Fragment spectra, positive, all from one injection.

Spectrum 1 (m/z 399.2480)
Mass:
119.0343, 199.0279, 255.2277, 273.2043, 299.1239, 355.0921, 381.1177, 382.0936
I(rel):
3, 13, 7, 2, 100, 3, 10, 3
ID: Likely Tri(butoxyethyl)phosphate, CCCCOCCOP(=O)(OCCOCCCC)OCCOCCCC (C18H39O7P, [M+H]+). Class: Organic phosphoric acids and derivatives. This scan alone may not settle the call. Retention time: 2.3 min.
Chance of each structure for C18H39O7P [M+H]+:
71% Tri(butoxyethyl)phosphate, CCCCOCCOP(=O)(OCCOCCCC)OCCOCCCC
4% tris[1-(2-methylpropoxy)ethyl] phosphate, CC(C)COC(C)OP(=O)(OC(C)OCC(C)C)OC(C)OCC(C)C
3% tris[2-(2-methylpropoxy)ethyl] phosphate, CC(C)COCCOP(=O)(OCCOCC(C)C)OCCOCC(C)C
22% something else
Peak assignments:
299.1239 = C11H24O7P+

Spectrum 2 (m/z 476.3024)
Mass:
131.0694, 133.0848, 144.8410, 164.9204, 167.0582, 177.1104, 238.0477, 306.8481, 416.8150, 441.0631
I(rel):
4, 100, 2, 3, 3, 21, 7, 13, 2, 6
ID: [M+NH4]+ of C20H42O11; best candidate, uncertain: decaethylene glycol, OCCOCCOCCOCCOCCOCCOCCOCCOCCOCCO. Class: Organooxygen compounds. Retention time: 4.7 min.
Chance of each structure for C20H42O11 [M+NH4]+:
58% decaethylene glycol, OCCOCCOCCOCCOCCOCCOCCOCCOCCOCCO
42% something else
Peak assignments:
177.1104 = C8H17O4+
133.0848 = C6H13O3+
131.0694 = C6H11O3+

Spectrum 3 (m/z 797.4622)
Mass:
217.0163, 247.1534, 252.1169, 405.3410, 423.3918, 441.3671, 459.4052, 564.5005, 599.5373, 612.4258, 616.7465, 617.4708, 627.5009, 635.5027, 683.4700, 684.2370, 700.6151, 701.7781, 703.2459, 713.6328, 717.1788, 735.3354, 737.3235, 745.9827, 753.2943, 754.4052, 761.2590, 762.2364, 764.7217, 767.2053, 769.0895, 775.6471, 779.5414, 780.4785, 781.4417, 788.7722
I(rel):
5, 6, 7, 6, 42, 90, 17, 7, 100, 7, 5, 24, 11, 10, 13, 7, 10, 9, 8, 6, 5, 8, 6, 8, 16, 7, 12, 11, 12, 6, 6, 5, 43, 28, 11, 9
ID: Ion formula probably C42H69O14+. Much of the strong signal is not assigned to this ion. Retention time: 7.2 min.

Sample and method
Sample origin: Homo sapiens
Instrument: LTQ Orbitrap Velos
Study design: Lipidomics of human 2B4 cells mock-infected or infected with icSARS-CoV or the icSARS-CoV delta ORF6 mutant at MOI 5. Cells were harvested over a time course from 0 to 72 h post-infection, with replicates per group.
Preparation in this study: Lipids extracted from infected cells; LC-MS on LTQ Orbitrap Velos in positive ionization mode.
Run details: method: lipidomics, positive ionization, LTQ Orbitrap Velos; time: 36 h post-infection; material: cells; strain: 2B4; dose: MOI 5; treatment: icSARS-CoV infection
Project: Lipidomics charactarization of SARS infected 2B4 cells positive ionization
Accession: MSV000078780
